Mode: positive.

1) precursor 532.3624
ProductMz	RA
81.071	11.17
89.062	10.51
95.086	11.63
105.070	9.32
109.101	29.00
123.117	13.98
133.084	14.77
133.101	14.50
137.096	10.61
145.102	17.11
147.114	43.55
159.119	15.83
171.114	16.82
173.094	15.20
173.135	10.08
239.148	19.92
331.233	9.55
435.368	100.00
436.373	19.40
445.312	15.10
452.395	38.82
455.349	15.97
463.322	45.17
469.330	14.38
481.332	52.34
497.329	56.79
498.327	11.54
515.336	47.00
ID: Mass differences fit NH3 to 515.336, HPO3 to 452.395. Low-mass fragments fit 145.102 C11H13+, 109.101 C8H13+, 95.086 C7H11+. Observed at 7.6 min.

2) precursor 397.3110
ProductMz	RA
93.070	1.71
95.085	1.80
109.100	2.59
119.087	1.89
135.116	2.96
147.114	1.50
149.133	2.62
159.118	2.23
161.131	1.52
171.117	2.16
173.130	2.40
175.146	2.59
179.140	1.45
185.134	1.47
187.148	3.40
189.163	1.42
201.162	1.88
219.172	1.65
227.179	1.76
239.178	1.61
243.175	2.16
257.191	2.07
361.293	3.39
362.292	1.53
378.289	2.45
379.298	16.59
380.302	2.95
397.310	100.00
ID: The ion is C27H41O2+. This scan alone may not settle the call. Observed at 7.8 min.

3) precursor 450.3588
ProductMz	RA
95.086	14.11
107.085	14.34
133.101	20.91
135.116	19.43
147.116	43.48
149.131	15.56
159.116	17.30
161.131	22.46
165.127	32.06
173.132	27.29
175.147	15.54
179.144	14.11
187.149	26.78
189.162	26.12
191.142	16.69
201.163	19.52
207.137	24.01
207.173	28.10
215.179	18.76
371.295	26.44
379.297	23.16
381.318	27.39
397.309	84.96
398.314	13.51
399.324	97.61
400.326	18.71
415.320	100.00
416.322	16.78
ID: Best ion formula, uncertain: C27H48NO4+. This scan alone may not settle the call. Observed at 7.8 min.

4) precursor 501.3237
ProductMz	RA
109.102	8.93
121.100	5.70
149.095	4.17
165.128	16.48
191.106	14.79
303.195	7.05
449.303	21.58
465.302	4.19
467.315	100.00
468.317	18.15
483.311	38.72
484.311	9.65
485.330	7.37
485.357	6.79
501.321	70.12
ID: Best ion formula, uncertain: C30H45O6+. Observed at 7.7 min.

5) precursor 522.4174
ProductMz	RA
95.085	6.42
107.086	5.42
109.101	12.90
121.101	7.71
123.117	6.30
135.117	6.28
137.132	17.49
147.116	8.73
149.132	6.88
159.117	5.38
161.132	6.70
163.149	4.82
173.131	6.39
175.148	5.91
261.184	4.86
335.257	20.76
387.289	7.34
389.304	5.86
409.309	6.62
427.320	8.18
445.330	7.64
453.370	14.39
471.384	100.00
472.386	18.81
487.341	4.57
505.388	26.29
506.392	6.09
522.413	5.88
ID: Best ion formula, uncertain: C31H56NO5+. Observed at 7.8 min.

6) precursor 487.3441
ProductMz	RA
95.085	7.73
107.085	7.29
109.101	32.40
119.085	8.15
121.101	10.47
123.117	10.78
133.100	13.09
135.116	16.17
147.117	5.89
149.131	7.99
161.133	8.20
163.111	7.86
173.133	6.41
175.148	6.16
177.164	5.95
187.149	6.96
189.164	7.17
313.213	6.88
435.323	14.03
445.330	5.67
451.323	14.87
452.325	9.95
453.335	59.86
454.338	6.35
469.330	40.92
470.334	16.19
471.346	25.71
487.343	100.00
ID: Mass differences fit 2 H2O to 451.323. The ion is C30H47O5+. Observed at 7.8 min.

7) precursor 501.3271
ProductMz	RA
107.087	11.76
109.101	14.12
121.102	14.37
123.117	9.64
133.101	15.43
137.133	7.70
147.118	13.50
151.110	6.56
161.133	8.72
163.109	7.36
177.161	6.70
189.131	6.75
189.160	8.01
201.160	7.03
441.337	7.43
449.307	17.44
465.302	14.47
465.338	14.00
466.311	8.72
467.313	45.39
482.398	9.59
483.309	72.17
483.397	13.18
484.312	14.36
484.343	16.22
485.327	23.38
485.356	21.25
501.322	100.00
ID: Low-mass fragments fit 137.133 C10H17+, 107.087 C8H11+. Observed at 7.8 min.

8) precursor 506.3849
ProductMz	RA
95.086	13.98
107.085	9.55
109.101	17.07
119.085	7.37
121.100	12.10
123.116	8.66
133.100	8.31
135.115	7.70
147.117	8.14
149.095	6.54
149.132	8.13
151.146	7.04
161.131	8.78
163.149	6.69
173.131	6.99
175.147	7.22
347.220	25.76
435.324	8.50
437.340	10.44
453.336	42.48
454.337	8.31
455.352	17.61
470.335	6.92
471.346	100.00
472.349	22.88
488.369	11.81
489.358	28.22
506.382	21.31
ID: Mass differences fit NH3 to 489.358, H2O + NH3 to 471.346. Best ion formula, uncertain: C30H52NO5+. This scan alone may not settle the call. Observed at 7.8 min.

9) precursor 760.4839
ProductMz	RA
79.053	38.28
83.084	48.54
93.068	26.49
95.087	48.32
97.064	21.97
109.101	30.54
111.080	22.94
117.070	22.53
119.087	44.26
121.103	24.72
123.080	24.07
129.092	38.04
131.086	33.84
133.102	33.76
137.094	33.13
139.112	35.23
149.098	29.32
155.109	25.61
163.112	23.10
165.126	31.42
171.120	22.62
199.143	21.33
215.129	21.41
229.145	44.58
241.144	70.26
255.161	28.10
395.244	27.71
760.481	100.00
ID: Low-mass fragments fit 129.092 C7H13O2+, 119.087 C9H11+, 95.087 C7H11+. Observed at 7.8 min.

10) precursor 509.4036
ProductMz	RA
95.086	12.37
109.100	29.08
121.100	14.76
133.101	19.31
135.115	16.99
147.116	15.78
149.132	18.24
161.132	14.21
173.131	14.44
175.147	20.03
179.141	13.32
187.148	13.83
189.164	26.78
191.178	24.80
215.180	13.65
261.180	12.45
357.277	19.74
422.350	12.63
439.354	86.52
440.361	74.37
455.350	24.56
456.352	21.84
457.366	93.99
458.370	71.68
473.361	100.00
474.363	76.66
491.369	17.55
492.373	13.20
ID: Best ion formula, uncertain: C30H54NO5+. What was isolated is the M+1 isotope of that ion. Observed at 7.7 min.

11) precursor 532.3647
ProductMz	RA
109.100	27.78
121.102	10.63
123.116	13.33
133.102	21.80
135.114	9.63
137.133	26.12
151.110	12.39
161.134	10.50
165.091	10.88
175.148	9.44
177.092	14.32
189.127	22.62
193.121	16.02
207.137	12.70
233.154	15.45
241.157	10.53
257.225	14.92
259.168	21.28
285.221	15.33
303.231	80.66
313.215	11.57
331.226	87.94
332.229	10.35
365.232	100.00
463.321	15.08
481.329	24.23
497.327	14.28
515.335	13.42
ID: Mass differences fit H2O + NH3 to 497.327. Best ion formula, uncertain: C31H50NO6+. Observed at 7.7 min.

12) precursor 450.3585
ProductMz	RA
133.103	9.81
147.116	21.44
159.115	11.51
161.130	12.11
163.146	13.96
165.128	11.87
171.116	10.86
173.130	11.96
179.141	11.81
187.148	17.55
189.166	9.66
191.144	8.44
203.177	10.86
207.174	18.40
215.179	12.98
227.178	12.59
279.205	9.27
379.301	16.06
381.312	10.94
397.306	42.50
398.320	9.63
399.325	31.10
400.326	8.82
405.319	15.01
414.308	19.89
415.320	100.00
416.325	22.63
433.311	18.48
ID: The ion is C27H48NO4+. This scan alone may not settle the call. Observed at 7.6 min.

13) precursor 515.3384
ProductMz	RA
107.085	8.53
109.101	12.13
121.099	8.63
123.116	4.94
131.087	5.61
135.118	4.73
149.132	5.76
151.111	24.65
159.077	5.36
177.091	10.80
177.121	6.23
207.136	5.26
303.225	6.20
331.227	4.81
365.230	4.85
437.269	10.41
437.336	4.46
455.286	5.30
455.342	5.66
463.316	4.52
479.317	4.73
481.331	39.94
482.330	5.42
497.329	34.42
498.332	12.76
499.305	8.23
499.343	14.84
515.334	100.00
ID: Mass differences fit H2O to 497.329, 2 H2O to 479.317. Low-mass fragments fit 131.087 C10H11+, 109.101 C8H13+, 107.085 C8H11+. Observed at 7.6 min.

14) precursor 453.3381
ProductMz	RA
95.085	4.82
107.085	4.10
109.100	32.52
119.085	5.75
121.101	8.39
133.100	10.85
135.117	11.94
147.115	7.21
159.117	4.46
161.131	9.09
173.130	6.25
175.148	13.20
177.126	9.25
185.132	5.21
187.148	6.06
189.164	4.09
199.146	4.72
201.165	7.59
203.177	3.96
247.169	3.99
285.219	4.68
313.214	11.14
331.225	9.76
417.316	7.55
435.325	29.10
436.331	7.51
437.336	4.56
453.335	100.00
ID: Mass differences fit 2 H2O to 417.316. The ion is C30H45O3+. Observed at 7.8 min.

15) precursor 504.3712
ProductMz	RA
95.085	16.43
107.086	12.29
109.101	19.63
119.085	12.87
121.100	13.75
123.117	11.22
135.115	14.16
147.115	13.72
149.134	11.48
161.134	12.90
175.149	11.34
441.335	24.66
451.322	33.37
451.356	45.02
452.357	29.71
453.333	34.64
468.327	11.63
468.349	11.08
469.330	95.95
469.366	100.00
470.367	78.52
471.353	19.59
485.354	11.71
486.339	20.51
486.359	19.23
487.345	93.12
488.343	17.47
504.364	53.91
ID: Mass differences fit NH3 to 487.345, H2O to 486.359, 2 H2O to 468.349. Low-mass fragments fit 109.101 C8H13+, 107.086 C8H11+, 95.085 C7H11+. Observed at 7.9 min.

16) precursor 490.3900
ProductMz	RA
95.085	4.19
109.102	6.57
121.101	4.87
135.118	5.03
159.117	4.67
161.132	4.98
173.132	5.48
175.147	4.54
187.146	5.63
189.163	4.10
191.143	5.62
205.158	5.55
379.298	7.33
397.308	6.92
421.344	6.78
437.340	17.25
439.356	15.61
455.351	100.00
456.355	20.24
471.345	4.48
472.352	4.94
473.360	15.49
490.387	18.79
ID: Ion C30H52NO4+, likely [M+NH4]+ of C30H48O4; structure open. This scan alone may not settle the call. Observed at 7.8 min.

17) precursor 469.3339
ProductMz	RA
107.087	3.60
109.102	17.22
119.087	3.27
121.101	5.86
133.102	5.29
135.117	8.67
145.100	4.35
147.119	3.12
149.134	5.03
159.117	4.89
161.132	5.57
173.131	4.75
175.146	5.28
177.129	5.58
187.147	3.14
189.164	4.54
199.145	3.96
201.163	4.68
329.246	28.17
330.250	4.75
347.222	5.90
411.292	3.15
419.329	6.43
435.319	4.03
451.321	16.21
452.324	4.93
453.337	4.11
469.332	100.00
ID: The ion is C30H45O4+. Observed at 7.7 min.

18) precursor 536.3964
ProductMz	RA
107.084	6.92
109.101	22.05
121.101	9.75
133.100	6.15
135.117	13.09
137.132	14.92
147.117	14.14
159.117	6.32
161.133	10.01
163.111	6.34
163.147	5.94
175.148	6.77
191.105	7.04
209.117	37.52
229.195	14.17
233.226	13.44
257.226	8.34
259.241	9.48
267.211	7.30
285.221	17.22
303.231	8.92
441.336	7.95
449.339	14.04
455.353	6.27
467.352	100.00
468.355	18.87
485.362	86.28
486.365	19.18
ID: Best ion formula, uncertain: C31H54NO6+. Observed at 7.7 min.

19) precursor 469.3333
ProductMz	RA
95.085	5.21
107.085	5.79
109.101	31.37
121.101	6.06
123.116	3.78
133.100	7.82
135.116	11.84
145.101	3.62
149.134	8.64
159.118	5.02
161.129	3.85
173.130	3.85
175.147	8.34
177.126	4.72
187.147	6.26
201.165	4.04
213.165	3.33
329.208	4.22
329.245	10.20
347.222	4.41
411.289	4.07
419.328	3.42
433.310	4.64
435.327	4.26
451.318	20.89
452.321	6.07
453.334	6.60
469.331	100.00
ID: The ion is C30H45O4+. This scan alone may not settle the call. Observed at 7.7 min.

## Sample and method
Source given for the study: eudicotyledons
Mass spectrometer: Maxis II q-TOF
Preparation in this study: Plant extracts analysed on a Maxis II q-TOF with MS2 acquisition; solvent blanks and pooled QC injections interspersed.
Dataset: Various plant parts
